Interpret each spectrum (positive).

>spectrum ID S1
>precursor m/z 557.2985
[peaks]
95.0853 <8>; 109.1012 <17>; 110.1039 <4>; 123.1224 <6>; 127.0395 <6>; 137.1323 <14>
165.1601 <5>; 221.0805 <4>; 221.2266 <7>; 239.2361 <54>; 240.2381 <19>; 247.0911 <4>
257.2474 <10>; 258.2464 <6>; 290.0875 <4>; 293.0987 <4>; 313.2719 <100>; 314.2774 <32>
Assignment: Best ion formula, uncertain: C25H49O11S+. A better scan would help confirm this. Observed at 6.0 min.

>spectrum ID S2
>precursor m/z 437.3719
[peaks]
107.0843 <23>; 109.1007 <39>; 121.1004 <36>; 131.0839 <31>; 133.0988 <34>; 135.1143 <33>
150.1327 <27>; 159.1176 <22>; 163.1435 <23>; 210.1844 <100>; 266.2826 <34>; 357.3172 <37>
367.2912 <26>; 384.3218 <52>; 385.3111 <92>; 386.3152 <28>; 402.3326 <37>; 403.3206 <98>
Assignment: Fragments with one fitting formula: 159.1176 C12H15+, 109.1007 C8H13+. Observed at 6.1 min.

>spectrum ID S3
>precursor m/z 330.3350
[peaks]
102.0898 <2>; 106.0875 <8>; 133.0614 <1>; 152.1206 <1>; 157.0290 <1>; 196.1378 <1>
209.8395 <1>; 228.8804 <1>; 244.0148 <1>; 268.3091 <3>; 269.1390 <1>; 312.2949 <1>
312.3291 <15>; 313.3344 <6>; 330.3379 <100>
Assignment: The ion is C20H44NO2+. Observed at 6.1 min.

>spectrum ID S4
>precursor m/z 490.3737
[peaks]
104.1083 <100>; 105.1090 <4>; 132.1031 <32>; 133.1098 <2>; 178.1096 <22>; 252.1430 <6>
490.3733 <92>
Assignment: The ion is C26H52NO7+. A better scan would help confirm this. Observed at 6.1 min.

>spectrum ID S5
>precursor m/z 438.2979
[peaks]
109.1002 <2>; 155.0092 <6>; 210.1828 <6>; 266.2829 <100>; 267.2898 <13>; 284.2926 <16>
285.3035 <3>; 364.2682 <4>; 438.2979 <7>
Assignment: Best ion formula, uncertain: C21H45NO6P+. A better scan would help confirm this. Observed at 6.1 min.

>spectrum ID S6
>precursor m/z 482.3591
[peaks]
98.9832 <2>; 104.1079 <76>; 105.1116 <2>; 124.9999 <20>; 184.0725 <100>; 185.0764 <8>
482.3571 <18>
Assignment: Likely the lipid LPC O-16:0 (C24H52NO6P, [M+H]+). Observed at 6.1 min.
Peak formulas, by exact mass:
m/z 104.1079 C5H14NO+
m/z 124.9999 C2H6O4P+
m/z 184.0725 C5H15NO4P+
m/z 482.3571 precursor

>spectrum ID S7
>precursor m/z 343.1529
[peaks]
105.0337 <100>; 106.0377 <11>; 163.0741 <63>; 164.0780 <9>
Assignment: [M+H]+ of C20H22O5; best candidate, uncertain: Di(propylene glycol) dibenzoate, CC(COCC(C)OC(=O)c1ccccc1)OC(=O)c1ccccc1. Likely class: Benzene and substituted derivatives. Observed at 6.3 min.
Peak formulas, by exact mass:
m/z 105.0337 C7H5O+
Candidates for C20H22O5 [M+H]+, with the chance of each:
Di(propylene glycol) dibenzoate, CC(COCC(C)OC(=O)c1ccccc1)OC(=O)c1ccccc1, p=0.51
2-(2-benzoyloxypropoxy)propyl benzoate, CC(COC(=O)c1ccccc1)OCC(C)OC(=O)c1ccccc1, p=0.11
3-(3-benzoyloxypropoxy)propyl benzoate, O=C(OCCCOCCCOC(=O)c1ccccc1)c1ccccc1, p=0.07
2-(1-benzoyloxypropan-2-yloxy)propyl benzoate, CC(COC(=O)c1ccccc1)OC(C)COC(=O)c1ccccc1, p=0.06
something else, p=0.25

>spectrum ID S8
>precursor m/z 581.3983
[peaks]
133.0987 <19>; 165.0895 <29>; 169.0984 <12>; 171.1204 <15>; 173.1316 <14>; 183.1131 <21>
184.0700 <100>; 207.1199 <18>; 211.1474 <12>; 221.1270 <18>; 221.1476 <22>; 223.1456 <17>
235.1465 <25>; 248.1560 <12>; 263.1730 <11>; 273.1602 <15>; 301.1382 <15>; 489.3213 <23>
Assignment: Not annotated. Observed at 6.5 min.

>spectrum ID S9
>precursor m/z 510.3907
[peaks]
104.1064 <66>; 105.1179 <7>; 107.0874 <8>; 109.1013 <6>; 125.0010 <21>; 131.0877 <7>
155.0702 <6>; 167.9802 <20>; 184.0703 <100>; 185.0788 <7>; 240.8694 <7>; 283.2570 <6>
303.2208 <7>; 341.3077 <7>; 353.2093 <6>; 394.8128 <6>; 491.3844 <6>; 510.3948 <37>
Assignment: The ion is C26H57NO6P+. A better scan would help confirm this. Observed at 6.7 min.

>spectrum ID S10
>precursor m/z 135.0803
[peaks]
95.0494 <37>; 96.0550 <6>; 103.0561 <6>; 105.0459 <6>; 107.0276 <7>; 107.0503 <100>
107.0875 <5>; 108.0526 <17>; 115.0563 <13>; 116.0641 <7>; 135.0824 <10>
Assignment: The ion is C9H11O+. A better scan would help confirm this. Observed at 7.0 min.

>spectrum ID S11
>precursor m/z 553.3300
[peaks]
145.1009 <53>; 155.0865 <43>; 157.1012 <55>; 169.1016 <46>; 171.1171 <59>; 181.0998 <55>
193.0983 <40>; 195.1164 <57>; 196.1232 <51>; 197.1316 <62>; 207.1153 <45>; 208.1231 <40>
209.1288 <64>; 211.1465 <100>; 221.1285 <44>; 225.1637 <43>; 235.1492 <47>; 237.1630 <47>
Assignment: Fragments with one fitting formula: 171.1171 C13H15+, 169.1016 C13H13+, 157.1012 C12H13+, 145.1009 C11H13+. Observed at 7.0 min.

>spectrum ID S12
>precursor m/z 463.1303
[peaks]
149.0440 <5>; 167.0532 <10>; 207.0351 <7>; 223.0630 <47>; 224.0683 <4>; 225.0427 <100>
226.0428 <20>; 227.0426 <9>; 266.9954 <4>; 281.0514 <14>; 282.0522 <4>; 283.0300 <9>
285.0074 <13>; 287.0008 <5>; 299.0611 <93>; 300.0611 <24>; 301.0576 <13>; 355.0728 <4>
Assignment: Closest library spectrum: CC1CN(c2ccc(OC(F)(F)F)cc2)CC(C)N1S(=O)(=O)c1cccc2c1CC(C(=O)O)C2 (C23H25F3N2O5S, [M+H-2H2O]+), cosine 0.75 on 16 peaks; too weak to name it. Observed at 7.1 min.

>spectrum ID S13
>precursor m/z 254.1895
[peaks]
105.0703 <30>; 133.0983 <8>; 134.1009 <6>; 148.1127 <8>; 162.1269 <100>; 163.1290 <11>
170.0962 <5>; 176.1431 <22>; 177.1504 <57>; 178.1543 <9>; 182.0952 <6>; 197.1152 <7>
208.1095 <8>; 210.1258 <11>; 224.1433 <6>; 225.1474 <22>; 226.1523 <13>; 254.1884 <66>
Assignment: Precursor loses C6H6 to 176.1431. Fragments with one fitting formula: 148.1127 C10H14N+, 105.0703 C8H9+. Observed at 7.2 min.

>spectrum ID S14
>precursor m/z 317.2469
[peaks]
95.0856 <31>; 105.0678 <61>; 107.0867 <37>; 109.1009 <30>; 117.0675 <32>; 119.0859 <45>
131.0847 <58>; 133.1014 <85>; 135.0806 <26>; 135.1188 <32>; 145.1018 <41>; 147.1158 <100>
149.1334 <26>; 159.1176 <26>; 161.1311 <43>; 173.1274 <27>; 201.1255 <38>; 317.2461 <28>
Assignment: The ion is C21H33O2+. A better scan would help confirm this. Observed at 7.8 min.

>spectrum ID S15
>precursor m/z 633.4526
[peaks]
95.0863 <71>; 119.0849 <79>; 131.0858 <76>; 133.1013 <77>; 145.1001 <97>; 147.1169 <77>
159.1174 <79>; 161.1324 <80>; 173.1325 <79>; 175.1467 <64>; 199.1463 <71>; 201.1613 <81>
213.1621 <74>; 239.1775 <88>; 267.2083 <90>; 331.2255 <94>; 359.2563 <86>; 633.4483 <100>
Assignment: Best ion formula, uncertain: C41H61O5+. The call may need more than this one scan. Observed at 7.9 min.

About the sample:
Source given for the study: Coral
Acquired on: Q Exactive
Study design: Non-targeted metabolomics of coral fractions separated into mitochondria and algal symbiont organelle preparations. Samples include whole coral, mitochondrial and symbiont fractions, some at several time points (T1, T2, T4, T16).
Dataset: Coral Organelles
Repository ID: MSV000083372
